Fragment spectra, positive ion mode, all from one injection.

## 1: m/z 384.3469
strong (>30%): 228.196 [C13H26NO2+]
medium (5-30%): 172.133 [C9H18NO2+] 229.199 384.347 [C23H46NO3+ precursor]
weak (<5%): 95.086 97.102 140.107 154.122 [C9H16NO+] 158.118 210.185
Result: Ion C23H46NO3+, likely [M+H]+ of C23H45NO3; structure open. (p = 0.71). RT = 5.0 min

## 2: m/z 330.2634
strong (>30%): 79.055 [C6H7+] 81.070 [C6H9+] 93.070 [C7H9+] 95.086 [C7H11+] 107.086 [C8H11+] 109.101 [C8H13+] 135.117 [C10H15+] 149.132 [C11H17+] 153.127 [C10H17O+] 289.154
Result: Ion C18H36NO4+, likely [M+NH4]+ of C18H32O4; structure open. Class: Fatty Acyls. (p = 0.88). RT = 4.8 min

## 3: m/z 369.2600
strong (>30%): 184.206
medium (5-30%): 81.070 [C6H9+] 93.070 [C7H9+] 95.086 [C7H11+] 107.086 [C8H11+] 109.101 [C8H13+] 198.222 229.143 [C12H21O4+] 242.212 277.216 [C18H29O2+]
Result: Ion formula probably C21H37O5+. (p = 0.80). RT = 4.7 min

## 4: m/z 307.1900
strong (>30%): 81.070 [C6H9+] 83.050 [C5H7O+] 95.086 [C7H11+] 98.985 107.086 [C8H11+] 111.044 [C6H7O2+] 135.080 [C9H11O+] 261.185 [C17H25O2+] 289.179 [C18H25O3+] 291.195
Result: A weak lead: FA 18:5;O2, C18H26O4, [M+H]+. (p = 0.55). RT = 4.7 min

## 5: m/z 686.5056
strong (>30%): 89.060 [C4H9O2+] 255.232 [C16H31O2+]
medium (5-30%): 133.086 177.112 [C8H17O4+] 256.235
weak (<5%): 85.102 [C6H13+] 87.045 90.063 117.091 134.089
Result: [M+NH4]+ of C34H68O12; a weak lead is CCCCCCCCCCCCCC(=O)OCCOCCOCCOCCOCCOCCOCCOCCOCCOCCO or something close to it. (p = 0.63). RT = 5.6 min.
Ranked candidates for C34H68O12 [M+NH4]+: CCCCCCCCCCCCCC(=O)OCCOCCOCCOCCOCCOCCOCCOCCOCCOCCO (0.63); not listed (0.37)

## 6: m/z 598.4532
strong (>30%): 255.231 [C16H31O2+]
medium (5-30%): 89.060 [C4H9O2+] 133.086 256.235
weak (<5%): 85.102 87.045 90.063 117.091 134.089 177.112
Result: [M+NH4]+ of C30H60O10; a weak lead is CCCCCCCCCCCCCC(=O)OCCOCCOCCOCCOCCOCCOCCOCCO or something close to it. Class: Fatty Acyls. (p = 0.66). RT = 5.6 min.
Ranked candidates for C30H60O10 [M+NH4]+: CCCCCCCCCCCCCC(=O)OCCOCCOCCOCCOCCOCCOCCOCCO (0.66); not listed (0.34)

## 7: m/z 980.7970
strong (>30%): 283.263 [C18H35O2+] 311.294 [C20H39O2+]
medium (5-30%): 284.266 312.297
weak (<5%): 81.070 83.086 85.102 89.060 95.086 980.797 [C54H110NO13+ precursor]
Result: [M+NH4]+ of C54H106O13; a weak lead is CCCCCCCCCCCCCCCCCC(=O)OCCOCCOCCOCCOCCOCCOCCOCCOCCOCCOC(=O)CCCCCCCCCCCCCCC or something close to it. (p = 0.60). RT = 5.9 min.
Ranked candidates for C54H106O13 [M+NH4]+: CCCCCCCCCCCCCCCCCC(=O)OCCOCCOCCOCCOCCOCCOCCOCCOCCOCCOC(=O)CCCCCCCCCCCCCCC (0.60); not listed (0.40)

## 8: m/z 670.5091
strong (>30%): 89.060 [C4H9O2+] 283.263 [C18H35O2+]
medium (5-30%): 85.102 [C6H13+] 87.045 [C4H7O2+] 133.086 177.112 [C8H17O4+] 284.266
weak (<5%): 257.247 [C16H33O2+] 311.294 [C20H39O2+] 312.297
Result: [M+NH4]+ of C34H68O11; a weak lead is CCCCCCCCCCCCCCCC(=O)OCCOCCOCCOCCOCCOCCOCCOCCOCCO or something close to it. Class: Fatty Acyls. (p = 0.69). RT = 5.9 min.
Ranked candidates for C34H68O11 [M+NH4]+: CCCCCCCCCCCCCCCC(=O)OCCOCCOCCOCCOCCOCCOCCOCCOCCO (0.69); not listed (0.31)

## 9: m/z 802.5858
strong (>30%): 283.263 [C18H35O2+]
medium (5-30%): 89.060 [C4H9O2+] 133.086 284.266
weak (<5%): 87.045 90.064 95.086 177.112 285.268 327.288
Result: Likely CCCCCCCCCCCCCCCC(=O)OCCOCCOCCOCCOCCOCCOCCOCCOCCOCCOCCOCCO or a close isomer (C40H80O14, [M+NH4]+). (p = 0.72). RT = 5.7 min.
Ranked candidates for C40H80O14 [M+NH4]+: CCCCCCCCCCCCCCCC(=O)OCCOCCOCCOCCOCCOCCOCCOCCOCCOCCOCCOCCO (0.72); not listed (0.28)

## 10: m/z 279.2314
strong (>30%): 81.070 [C6H9+] 95.086 [C7H11+] 109.101 [C8H13+] 149.023 279.231 [C18H31O2+ precursor]
medium (5-30%): 93.070 [C7H9+] 107.086 [C8H11+] 121.101 [C9H13+] 123.117 [C9H15+] 135.117 [C10H15+]
Result: Ion formula C18H31O2+; adduct and structure open. Class: Fatty Acyls. (p = 1.00). RT = 5.3 min

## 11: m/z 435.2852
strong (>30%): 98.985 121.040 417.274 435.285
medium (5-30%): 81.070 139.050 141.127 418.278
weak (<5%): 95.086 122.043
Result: Precursor loses H2O to 417.274. By mass alone: 139.050 C6H7N2O2+, 81.070 C6H9+. No formula scored well. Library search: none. RT = 4.9 min

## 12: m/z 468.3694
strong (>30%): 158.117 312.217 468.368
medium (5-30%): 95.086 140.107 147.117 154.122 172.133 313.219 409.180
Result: Tentative formulas, best first: C27H50NO5+ (score 0.58, explains 84%). Under C27H50NO5+: peaks explained: 312.217 C17H30NO4+, 172.133 C9H18NO2+, 158.117 C8H16NO2+, 154.122 C9H16NO+, 147.117 C11H15+, 95.086 C7H11+. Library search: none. RT = 4.7 min

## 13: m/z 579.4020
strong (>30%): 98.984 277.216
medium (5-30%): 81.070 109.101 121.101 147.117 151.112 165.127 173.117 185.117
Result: By mass alone: 147.117 C11H15+, 121.101 C9H13+, 109.101 C8H13+, 81.070 C6H9+. Tentative formulas, best first: C30H60O8P+ (score 0.40, explains 92%). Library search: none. RT = 4.8 min

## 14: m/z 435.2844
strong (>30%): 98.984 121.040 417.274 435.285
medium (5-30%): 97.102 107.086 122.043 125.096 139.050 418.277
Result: Precursor loses H2O to 417.274. By mass alone: 139.050 C6H7N2O2+, 107.086 C8H11+, 97.102 C7H13+. No formula scored well. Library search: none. RT = 4.8 min

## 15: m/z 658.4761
strong (>30%): 227.200 [C14H27O2+]
medium (5-30%): 89.060 [C4H9O2+] 133.086 228.204
weak (<5%): 81.070 87.045 93.070 95.086 177.112 239.179
Result: [M+NH4]+ of C32H64O12; a weak lead is CCCCCCCCCCCC(=O)OCCOCCOCCOCCOCCOCCOCCOCCOCCOCCO or something close to it. Class: Fatty Acyls. (p = 0.68). RT = 5.3 min.
Ranked candidates for C32H64O12 [M+NH4]+: CCCCCCCCCCCC(=O)OCCOCCOCCOCCOCCOCCOCCOCCOCCOCCO (0.68); not listed (0.32)

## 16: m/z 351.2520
strong (>30%): 81.070 [C6H9+] 93.070 [C7H9+] 95.086 [C7H11+] 105.070 [C8H9+] 119.086 [C9H11+] 121.101 [C9H13+] 133.101 135.117 [C10H15+] 147.117 [C11H15+] 259.205 [C18H27O+]
Result: Ion C21H35O4+, likely [M+H]+ of C21H34O4; structure open. (p = 0.92). RT = 4.8 min

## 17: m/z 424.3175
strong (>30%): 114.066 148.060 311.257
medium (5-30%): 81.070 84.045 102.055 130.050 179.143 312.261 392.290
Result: By mass alone: 130.050 C5H8NO3+, 102.055 C4H8NO2+, 84.045 C4H6NO+, 81.070 C6H9+. Often a marker: 84.045 (glutamate or glutamine fragment); isomers are possible. Tentative formulas, best first: C23H42N3O4+ (score 0.17, explains 94%). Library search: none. RT = 4.8 min

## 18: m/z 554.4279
strong (>30%): 255.231 [C16H31O2+]
medium (5-30%): 89.060 [C4H9O2+] 133.086 256.235
weak (<5%): 85.102 [C6H13+] 87.045 90.063 97.102 134.089 177.112 [C8H17O4+]
Result: Likely CCCCCCCCCCCCCC(=O)OCCOCCOCCOCCOCCOCCOCCO or a close isomer (C28H56O9, [M+NH4]+). (p = 0.72). RT = 5.6 min.
Ranked candidates for C28H56O9 [M+NH4]+: CCCCCCCCCCCCCC(=O)OCCOCCOCCOCCOCCOCCOCCO (0.72); not listed (0.28)

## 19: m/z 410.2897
strong (>30%): 84.045 [C4H6NO+] 130.050 [C5H8NO3+] 148.060 [C5H10NO4+]
medium (5-30%): 81.070 [C6H9+] 95.050 [C6H7O+] 95.086 [C7H11+] 102.055 [C4H8NO2+] 109.101 [C8H13+] 173.132 [C13H17+] 231.174 [C16H23O+]
Result: Ion C23H40NO5+, likely [M+H]+ of C23H39NO5; structure open. (p = 0.93). RT = 5.0 min

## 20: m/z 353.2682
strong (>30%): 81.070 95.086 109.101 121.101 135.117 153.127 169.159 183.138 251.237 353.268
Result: By mass alone: 135.117 C10H15+, 121.101 C9H13+, 109.101 C8H13+, 95.086 C7H11+, 81.070 C6H9+. No formula scored well. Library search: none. RT = 5.2 min

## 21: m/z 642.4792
strong (>30%): 255.231 [C16H31O2+]
medium (5-30%): 89.060 [C4H9O2+] 133.086 256.235
weak (<5%): 85.102 87.044 90.063 117.091 134.089 177.112 [C8H17O4+]
Result: [M+NH4]+ of C32H64O11; a weak lead is CCCCCCCCCCCCCC(=O)OCCOCCOCCOCCOCCOCCOCCOCCOCCO or something close to it. (p = 0.69). RT = 5.6 min.
Ranked candidates for C32H64O11 [M+NH4]+: CCCCCCCCCCCCCC(=O)OCCOCCOCCOCCOCCOCCOCCOCCOCCO (0.69); not listed (0.31)

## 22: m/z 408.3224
strong (>30%): 95.061 [C5H7N2+] 112.087 [C5H10N3+] 114.066 [C4H8N3O+] 130.050 [C5H8NO3+] 148.060 408.322 [C23H42N3O3+ precursor]
medium (5-30%): 84.045 [C4H6NO+] 102.055 [C4H8NO2+] 113.035 [C4H5N2O2+] 261.221 [C18H29O+]
Result: Ion formula probably C23H42N3O3+. A better scan would help confirm this. (p = 0.85). RT = 4.7 min.
Ranked candidates for C23H41N3O3 [M+H]+: CCCCCCCCCCCCCCCCC(=O)NC(Cc1ncc[nH]1)C(=O)O (0.12); 2-(heptadecanoylamino)-3-(1H-imidazol-5-yl)propanoic acid, CCCCCCCCCCCCCCCCC(=O)NC(Cc1cnc[nH]1)C(=O)O (in silico) (0.04); not listed (0.84)

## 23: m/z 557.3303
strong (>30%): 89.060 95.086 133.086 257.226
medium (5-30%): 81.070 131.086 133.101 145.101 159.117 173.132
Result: By mass alone: 173.132 C13H17+, 159.117 C12H15+, 145.101 C11H13+, 131.086 C10H11+, 95.086 C7H11+, 89.060 C4H9O2+, 81.070 C6H9+. Often a marker: 89.060 (polyethylene glycol unit); isomers are possible. Tentative formulas, best first: C29H49O10+ (score 0.35, explains 100%). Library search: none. RT = 5.4 min

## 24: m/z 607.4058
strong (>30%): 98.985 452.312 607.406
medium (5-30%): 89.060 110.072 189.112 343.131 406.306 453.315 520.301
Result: By mass alone: 89.060 C4H9O2+. No formula scored well. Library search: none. RT = 4.8 min

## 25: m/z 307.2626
strong (>30%): 81.070 [C6H9+] 95.086 [C7H11+] 109.101 [C8H13+]
medium (5-30%): 83.086 [C6H11+] 96.089 98.985 123.117 [C9H15+] 137.132 [C10H17+] 151.148 [C11H19+] 307.263 [C20H35O2+ precursor]
Result: Ion C20H35O2+, likely [M+H]+ of C20H34O2; structure open. (p = 0.82). RT = 5.4 min

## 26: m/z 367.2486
strong (>30%): 293.211 [C18H29O3+] 367.253
medium (5-30%): 81.070 [C6H9+] 93.070 [C7H9+] 95.086 [C7H11+] 99.081 [C6H11O+] 107.086 [C8H11+] 219.174 [C15H23O+] 275.200 [C18H27O2+] 294.214
Result: Ion formula probably C21H35O5+. A better scan would help confirm this. (p = 0.78). RT = 4.9 min

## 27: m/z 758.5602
strong (>30%): 283.263 [C18H35O2+]
medium (5-30%): 89.060 [C4H9O2+] 133.086 284.266
weak (<5%): 87.044 177.112 285.269 327.289 758.562 [C38H80NO13+ precursor]
Result: Likely CCCCCCCCCCCCCCCC(=O)OCCOCCOCCOCCOCCOCCOCCOCCOCCOCCOCCO or a close isomer (C38H76O13, [M+NH4]+). Class: Fatty Acyls. (p = 0.72). RT = 5.7 min.
Ranked candidates for C38H76O13 [M+NH4]+: CCCCCCCCCCCCCCCC(=O)OCCOCCOCCOCCOCCOCCOCCOCCOCCOCCOCCO (0.72); not listed (0.28)

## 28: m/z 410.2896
strong (>30%): 84.045 [C4H6NO+] 102.055 [C4H8NO2+] 130.050 [C5H8NO3+] 148.060 [C5H10NO4+]
medium (5-30%): 81.070 [C6H9+] 95.086 [C7H11+] 109.101 [C8H13+] 149.064 149.132 [C11H17+] 351.177
Result: Ion C23H40NO5+, likely [M+H]+ of C23H39NO5; structure open. (p = 0.97). RT = 4.9 min

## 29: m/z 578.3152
strong (>30%): 201.164 [C15H21+] 293.211 [C18H29O3+]
medium (5-30%): 89.060 [C4H9O2+] 95.086 [C7H11+] 117.070 [C9H9+] 131.086 [C10H11+] 145.101 [C11H13+] 159.117 [C12H15+] 202.167 294.214
Result: Ion formula probably C27H48NO12+. (p = 0.69). RT = 5.1 min

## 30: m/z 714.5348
strong (>30%): 283.263 [C18H35O2+]
medium (5-30%): 89.060 [C4H9O2+] 133.086 284.266
weak (<5%): 87.044 177.112
Result: Likely CCCCCCCCCCCCCCCC(=O)OCCOCCOCCOCCOCCOCCOCCOCCOCCOCCO or a close isomer (C36H72O12, [M+NH4]+). (p = 0.74). RT = 5.7 min.
Ranked candidates for C36H72O12 [M+NH4]+: CCCCCCCCCCCCCCCC(=O)OCCOCCOCCOCCOCCOCCOCCOCCOCCOCCO (0.74); not listed (0.26)

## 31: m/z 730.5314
strong (>30%): 89.060 [C4H9O2+] 255.231 [C16H31O2+]
medium (5-30%): 133.086 177.112 [C8H17O4+] 256.235
weak (<5%): 85.102 87.045 90.063 117.091 134.089
Result: Likely CCCCCCCCCCCCCC(=O)OCCOCCOCCOCCOCCOCCOCCOCCOCCOCCOCCO or a close isomer (C36H72O13, [M+NH4]+). (p = 0.74). RT = 5.5 min.
Ranked candidates for C36H72O13 [M+NH4]+: CCCCCCCCCCCCCC(=O)OCCOCCOCCOCCOCCOCCOCCOCCOCCOCCOCCO (0.74); not listed (0.26)

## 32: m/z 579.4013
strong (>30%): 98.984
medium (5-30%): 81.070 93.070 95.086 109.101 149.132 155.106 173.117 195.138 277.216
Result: By mass alone: 149.132 C11H17+, 109.101 C8H13+, 95.086 C7H11+, 93.070 C7H9+, 81.070 C6H9+. Tentative formulas, best first: C30H60O8P+ (score 0.39, explains 97%). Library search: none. RT = 4.9 min

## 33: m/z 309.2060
strong (>30%): 98.985 99.081 [C6H11O+] 151.112 [C10H15O+] 193.122 [C12H17O2+] 291.195 [C18H27O3+] 292.227
medium (5-30%): 95.086 [C7H11+] 166.122 175.112 [C12H15O+] 293.208
Result: Ion formula C18H29O4+; adduct and structure open. (p = 0.99). RT = 4.9 min

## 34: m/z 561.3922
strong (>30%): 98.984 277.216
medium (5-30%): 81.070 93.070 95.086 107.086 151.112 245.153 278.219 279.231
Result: By mass alone: 107.086 C8H11+, 95.086 C7H11+, 93.070 C7H9+, 81.070 C6H9+. Tentative formulas, best first: C30H58O7P+ (score 0.32, explains 95%). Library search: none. RT = 4.8 min

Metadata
Organism or sample type: Homo sapiens
Mass spectrometer: Q Exactive
Preparation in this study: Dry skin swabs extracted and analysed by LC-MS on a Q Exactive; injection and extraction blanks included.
Clinical group: post rupture
Material: skin swab, left hip (dry swab)
Time: 12 days since placement
Study: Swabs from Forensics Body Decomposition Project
Tags: Corpse, Swab, Decomposition
MassIVE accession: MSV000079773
